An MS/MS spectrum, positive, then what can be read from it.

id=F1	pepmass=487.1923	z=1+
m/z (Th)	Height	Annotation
85.0290	68	C4H5O2+
97.0289	204	C5H5O2+
115.0392	119	C5H7O3+
127.0392	58	C6H7O3+
145.0504	23
157.0495	999	C7H9O4+
163.0393	22
175.0601	586	C7H11O5+
325.1627	90
362.7547	20
-> Ion C21H31N2O11+, likely [M+NH4]+ of C21H27NO11; structure open. Retention 305 s.

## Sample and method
Source: Prunus africana
Mass spectrometer: Orbitrap Fusion
Material: leaf
Setting: botanical garden, adult live plants
Data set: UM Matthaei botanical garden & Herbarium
